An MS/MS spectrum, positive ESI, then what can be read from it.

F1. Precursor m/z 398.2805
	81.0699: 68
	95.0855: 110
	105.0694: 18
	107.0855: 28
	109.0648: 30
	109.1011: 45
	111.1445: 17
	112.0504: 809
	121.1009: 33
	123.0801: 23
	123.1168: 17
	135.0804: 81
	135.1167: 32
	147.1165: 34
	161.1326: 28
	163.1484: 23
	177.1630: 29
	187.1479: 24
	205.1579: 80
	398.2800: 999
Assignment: Tentative composition C24H36N3O2+. Elutes at 3.7 min.
Peak assignments: 398.2800 C24H36N3O2+ (precursor); 205.1579 C14H21O+; 147.1165 C11H15+; 135.0804 C9H11O+; 121.1009 C9H13+; 112.0504 C4H6N3O+; 109.1011 C8H13+; 95.0855 C7H11+; 81.0699 C6H9+
Chance of each structure: CC1(O)CCC2(C)C3=CCC4(C)C(C(=O)Cn5ccnn5)CCC4C3CCC2C1 as [M+H]+, p=11%; CC1(O)CCC2(C)C3=CCC4(C)C(C(=O)Cn5nccn5)CCC4C3CCC2C1 as [M+H]+, p=9%; Cn1ncn(CC(=O)C2CCC3C4CCC5CC(C)(O)CCC5C4CCC23C)c1=O as [M+H-H2O]+, p=6%; none of these, p=74%

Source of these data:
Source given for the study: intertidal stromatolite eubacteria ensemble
Mass spectrometer: Q Exactive
Preparation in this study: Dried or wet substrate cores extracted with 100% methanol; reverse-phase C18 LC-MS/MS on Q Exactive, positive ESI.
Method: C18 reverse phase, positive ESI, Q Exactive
Extract: methanol (100%)
Setting: Lower of pool
Time: day 1
Material: stromatolite substrate core
Core depth: top
Title: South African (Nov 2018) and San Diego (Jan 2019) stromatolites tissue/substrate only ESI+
